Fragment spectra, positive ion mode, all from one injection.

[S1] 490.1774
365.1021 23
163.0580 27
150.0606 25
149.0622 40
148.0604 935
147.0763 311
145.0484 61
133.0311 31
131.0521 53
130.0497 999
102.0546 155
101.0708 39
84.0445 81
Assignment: Probably not a sample metabolite as such: magnesium adduct ion, MgC17H30N4O11+. Estimated probability 0.56. RT 0.3 min.

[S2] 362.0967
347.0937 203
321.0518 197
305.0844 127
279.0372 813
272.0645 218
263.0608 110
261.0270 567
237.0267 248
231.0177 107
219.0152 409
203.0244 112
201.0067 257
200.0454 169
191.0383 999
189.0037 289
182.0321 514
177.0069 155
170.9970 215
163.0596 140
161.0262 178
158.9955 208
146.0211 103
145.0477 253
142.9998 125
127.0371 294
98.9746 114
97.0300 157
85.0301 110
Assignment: Precursor loses C6H12O6 to 182.0321. RT 0.4 min.

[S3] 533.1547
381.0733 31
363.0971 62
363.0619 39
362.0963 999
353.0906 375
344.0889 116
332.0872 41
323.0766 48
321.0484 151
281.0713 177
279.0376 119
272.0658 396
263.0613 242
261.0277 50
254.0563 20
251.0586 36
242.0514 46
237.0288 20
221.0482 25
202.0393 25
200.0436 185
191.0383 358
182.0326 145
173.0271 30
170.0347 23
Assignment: Candidate ion formulas, none certain: C20H29N4O11S+ (score 0.15, explains 100%). Precursor loses C6H12O6 to 353.0906. RT 0.4 min.

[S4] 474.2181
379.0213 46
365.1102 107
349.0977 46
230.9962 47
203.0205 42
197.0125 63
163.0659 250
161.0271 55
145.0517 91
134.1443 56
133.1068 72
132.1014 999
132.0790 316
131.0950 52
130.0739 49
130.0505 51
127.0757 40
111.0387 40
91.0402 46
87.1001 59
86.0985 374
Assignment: Tentative composition C18H36NO13+. This ion alone may not settle the call. Estimated probability 0.61. RT 0.4 min.
Fragment ions: 349.0977 C10H21O13+; 132.1014 C6H14NO2+; 130.0505 C5H8NO3+; 127.0757 C7H11O2+

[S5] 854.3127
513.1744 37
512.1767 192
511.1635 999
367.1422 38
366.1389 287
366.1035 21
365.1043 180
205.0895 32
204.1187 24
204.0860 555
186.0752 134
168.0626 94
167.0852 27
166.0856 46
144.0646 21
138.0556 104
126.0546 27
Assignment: [M+H]+ of C32H55NO25; probably Glycan LNFP I, CC(=O)NC1C(OC2C(O)C(CO)OC(OC3C(CO)OC(O)C(O)C3O)C2O)OC(CO)C(O)C1OC1OC(CO)C(O)C(O)C1OC1OC(C)C(O)C(O)C1O or a near isomer. This scan alone may not settle the call. Estimated probability 0.88. RT 0.5 min.
Fragment ions: 511.1635 C20H31O15+; 366.1389 C14H24NO10+; 365.1043 C24H15NO3+•; 204.0860 C8H14NO5+; 186.0752 C8H12NO4+; 166.0856 C9H12NO2+; 138.0556 C7H8NO2+
Ranked candidates for C32H55NO25 [M+H]+: CC(=O)NC1C(OC2C(CO)OC(OC3C(CO)OC(O)C(O)C3O)C(O)C2O)OC(CO)C(OC2OC(CO)C(O)C(O)C2O)C1OC1OC(C)C(O)C(O)C1O: 5%; Glycan LNFP III, CC(=O)NC1C(OC2C(O)C(CO)OC(OC3C(CO)OC(O)C(O)C3O)C2O)OC(CO)C(OC2OC(CO)C(O)C(O)C2O)C1OC1OC(C)C(O)C(O)C1O: 5%; Glycan LNFP I, CC(=O)NC1C(OC2C(O)C(CO)OC(OC3C(CO)OC(O)C(O)C3O)C2O)OC(CO)C(O)C1OC1OC(CO)C(O)C(O)C1OC1OC(C)C(O)C(O)C1O: 4%; Lacto-N-fucopentaose-2, CC(=O)NC1C(OC2C(O)C(CO)OC(OC(C(O)CO)C(O)C(O)C=O)C2O)OC(CO)C(OC2OC(C)C(O)C(O)C2O)C1OC1OC(CO)C(O)C(O)C1O: 4%; CC(=O)NC1C(OC2C(O)C(CO)OC(OC3C(CO)OC(O)C(O)C3O)C2O)OC(CO)C(OC2OC(C)C(O)C(O)C2O)C1OC1OC(CO)C(O)C(O)C1O: 3%; something else: 79%

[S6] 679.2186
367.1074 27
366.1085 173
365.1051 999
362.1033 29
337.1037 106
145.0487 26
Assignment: Candidate ion formulas, none certain: C27H39N2O18+ (score 0.28, explains 91%). RT 0.6 min.

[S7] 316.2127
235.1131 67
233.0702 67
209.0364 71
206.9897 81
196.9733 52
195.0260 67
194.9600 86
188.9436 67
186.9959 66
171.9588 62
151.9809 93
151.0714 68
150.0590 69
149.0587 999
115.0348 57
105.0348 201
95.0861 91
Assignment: Tentative composition C16H30NO5+. This scan alone may not settle the call. RT 2.3 min.

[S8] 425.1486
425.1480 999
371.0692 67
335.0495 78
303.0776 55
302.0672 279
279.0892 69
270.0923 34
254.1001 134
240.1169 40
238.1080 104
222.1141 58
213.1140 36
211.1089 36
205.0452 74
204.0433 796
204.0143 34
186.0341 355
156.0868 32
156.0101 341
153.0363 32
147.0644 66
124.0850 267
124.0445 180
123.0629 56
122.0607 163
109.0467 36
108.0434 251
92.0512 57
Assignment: Tentative composition C18H25N4O6S+. Estimated probability 0.72. RT 2.6 min.
Fragment ions: 425.1480 C18H25N4O6S+ (precursor); 302.0672 C15H12NO6+; 279.0892 C11H19O6S+; 254.1001 C16H16NS+; 240.1169 C11H18N3OS+; 238.1080 C12H16NO4+; 213.1140 C12H13N4+; 156.0101 C4H4N4OS+•; 147.0644 C6H11O4+; 122.0607 C7H8NO+; 108.0434 C4H4N4+•
Ranked candidates for C18H24N4O6S [M+H]+: Cc1cc(C)nc(NS(=O)(=O)c2ccc(NC3OC(C)C(O)C(O)C3O)cc2)n1 (in silico): 15%; something else: 85%

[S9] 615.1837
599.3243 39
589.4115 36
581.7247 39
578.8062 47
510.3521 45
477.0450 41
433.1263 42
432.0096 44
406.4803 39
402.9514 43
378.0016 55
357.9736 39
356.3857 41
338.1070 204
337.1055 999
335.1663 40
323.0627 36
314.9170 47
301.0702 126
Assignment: Candidate ion formulas, none certain: C32H32NaO11+ (score 0.28, explains 60%). RT 2.6 min.

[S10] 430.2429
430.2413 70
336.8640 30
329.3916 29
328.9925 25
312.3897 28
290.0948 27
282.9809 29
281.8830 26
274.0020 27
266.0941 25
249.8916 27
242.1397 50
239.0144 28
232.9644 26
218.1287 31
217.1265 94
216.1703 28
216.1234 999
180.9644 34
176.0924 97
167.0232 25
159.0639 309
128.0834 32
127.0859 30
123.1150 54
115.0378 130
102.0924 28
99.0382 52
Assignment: Tentative composition C21H36NO8+. This scan alone may not settle the call. Estimated probability 0.80. RT 3.4 min.
Fragment ions: 430.2413 C21H36NO8+ (precursor); 242.1397 C12H20NO4+; 216.1234 C10H18NO4+; 176.0924 C7H14NO4+

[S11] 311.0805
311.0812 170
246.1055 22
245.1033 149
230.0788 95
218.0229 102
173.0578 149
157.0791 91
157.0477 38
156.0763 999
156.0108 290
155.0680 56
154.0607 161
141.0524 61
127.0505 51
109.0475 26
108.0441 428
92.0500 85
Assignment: [M+H]+ of C12H14N4O4S, probably Sulfadimethoxine, COc1cc(NS(=O)(=O)c2ccc(N)cc2)nc(OC)n1. Estimated probability 0.78. RT 3.8 min.
Fragment ions: 311.0812 C12H15N4O4S+ (precursor); 245.1033 C12H13N4O2+; 218.0229 C6H8N3O4S+ from *S(=O)(=O)Nc1cc(OC)nc(OC)n1; 173.0578 C9H7N3O+•; 156.0763 C6H10N3O2+ from *Nc1cc(OC)nc(OC)n1; 156.0108 C6H6NO2S+ from *S(=O)(=O)c1ccc(N)cc1; 154.0607 C6H8N3O2+ from *Nc1cc(OC)nc(OC)n1; 127.0505 C5H7N2O2+; 108.0441 C6H6NO+; 92.0500 C6H6N+ from *c1ccc(N)cc1
Ranked candidates for C12H14N4O4S [M+H]+: Sulfadimethoxine, COc1cc(NS(=O)(=O)c2ccc(N)cc2)nc(OC)n1: 78%; sulphamoprine, COc1cc(OC)nc(NS(=O)(=O)c2ccc(N)cc2)n1: 9%; Sulfadoxine, COc1ncnc(NS(=O)(=O)c2ccc(N)cc2)c1OC: 5%; something else: 8%

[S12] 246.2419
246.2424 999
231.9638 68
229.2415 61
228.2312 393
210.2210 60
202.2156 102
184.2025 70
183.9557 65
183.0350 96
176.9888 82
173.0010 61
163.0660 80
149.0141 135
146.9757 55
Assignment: Tentative composition C14H32NO2+. RT 4.6 min.

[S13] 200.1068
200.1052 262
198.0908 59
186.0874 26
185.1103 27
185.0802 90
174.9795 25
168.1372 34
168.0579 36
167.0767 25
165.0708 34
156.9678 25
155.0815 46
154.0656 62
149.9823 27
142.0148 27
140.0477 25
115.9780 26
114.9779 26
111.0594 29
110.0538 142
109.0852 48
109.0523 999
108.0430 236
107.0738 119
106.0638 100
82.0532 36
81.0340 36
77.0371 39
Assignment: C13H14NO+; most likely C13H13NO as [M+H]+. No structure assigned. This scan alone may not settle the call. Estimated probability 0.93. RT 5.1 min.
Fragment ions: 200.1052 C13H14NO+ (precursor); 154.0656 C11H8N+; 109.0523 C6H7NO+•; 107.0738 C7H9N+•

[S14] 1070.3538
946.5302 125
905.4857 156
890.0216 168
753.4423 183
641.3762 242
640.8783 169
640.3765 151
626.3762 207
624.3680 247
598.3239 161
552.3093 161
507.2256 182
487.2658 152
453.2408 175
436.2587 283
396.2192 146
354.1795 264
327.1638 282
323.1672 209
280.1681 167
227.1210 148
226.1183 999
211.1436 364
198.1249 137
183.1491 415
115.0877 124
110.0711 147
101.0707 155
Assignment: By mass alone: 110.0711 C5H8N3+, 101.0707 C4H9N2O+. RT 5.1 min.

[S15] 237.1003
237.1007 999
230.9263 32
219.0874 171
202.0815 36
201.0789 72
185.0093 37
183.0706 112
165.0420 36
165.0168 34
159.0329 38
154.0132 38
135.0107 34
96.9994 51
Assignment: Precursor loses 2 H2O to 201.0789. RT 5.1 min.

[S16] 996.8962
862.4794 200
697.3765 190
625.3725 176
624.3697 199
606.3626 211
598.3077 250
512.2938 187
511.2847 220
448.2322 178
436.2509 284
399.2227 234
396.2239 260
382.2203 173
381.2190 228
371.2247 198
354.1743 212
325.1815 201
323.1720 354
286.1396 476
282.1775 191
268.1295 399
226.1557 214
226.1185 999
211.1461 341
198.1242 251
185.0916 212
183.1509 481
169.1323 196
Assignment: Tentative composition C64H118NO6+. RT 5.2 min.

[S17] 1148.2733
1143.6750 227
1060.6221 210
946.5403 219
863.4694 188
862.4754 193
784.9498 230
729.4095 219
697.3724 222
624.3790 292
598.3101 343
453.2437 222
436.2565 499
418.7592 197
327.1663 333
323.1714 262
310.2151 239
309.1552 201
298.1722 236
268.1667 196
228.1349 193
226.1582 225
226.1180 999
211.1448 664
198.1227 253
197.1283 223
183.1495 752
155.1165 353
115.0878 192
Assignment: Not annotated. RT 5.3 min.

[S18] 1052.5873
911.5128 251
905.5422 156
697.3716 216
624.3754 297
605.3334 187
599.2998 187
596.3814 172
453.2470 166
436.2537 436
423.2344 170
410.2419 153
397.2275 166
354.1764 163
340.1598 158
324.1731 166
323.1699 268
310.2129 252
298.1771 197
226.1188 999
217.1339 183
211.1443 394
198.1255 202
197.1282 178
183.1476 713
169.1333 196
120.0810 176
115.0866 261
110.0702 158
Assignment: Tentative composition C50H78N13O12+. Estimated probability 0.56. RT 5.3 min.
Fragment ions: 310.2129 C16H28N3O3+; 226.1188 C10H16N3O3+; 217.1339 C13H17N2O+; 211.1443 C11H19N2O2+; 197.1282 C10H17N2O2+; 169.1333 C9H17N2O+; 120.0810 C8H10N+; 115.0866 C5H11N2O+

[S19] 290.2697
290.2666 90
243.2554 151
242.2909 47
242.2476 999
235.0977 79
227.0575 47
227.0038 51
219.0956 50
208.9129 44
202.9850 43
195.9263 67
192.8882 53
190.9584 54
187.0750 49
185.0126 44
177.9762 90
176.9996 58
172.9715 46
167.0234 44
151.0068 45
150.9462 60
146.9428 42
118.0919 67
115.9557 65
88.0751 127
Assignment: The ion is C16H36NO3+. This scan alone may not settle the call. Estimated probability 0.92. RT 5.4 min.
Fragment ions: 290.2666 C16H36NO3+ (precursor); 242.2476 C15H32NO+; 88.0751 C4H10NO+
Ranked candidates: 16-hydroxypalmitic acid, O=C(O)CCCCCCCCCCCCCCCO as [M+NH4]+: 6%; N,N-bis(2-hydroxyethyl)dodecan-1-amine oxide, CCCCCCCCCCCC[N+]([O-])(CCO)CCO as [M+H]+: 4%; hydroxyhexadecanoate, CCCCCCCCCCCCCCC(O)C(=O)O as [M+NH4]+: 3%; something else: 87%

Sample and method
Organism: Homo sapiens
MS platform: maXis
This injection: clinical group: healthy; method: positive ESI, C18 RP-UPLC, maXis Impact, 5 uL injection; material: breast milk; extract: methanol-water (4:1)
Repository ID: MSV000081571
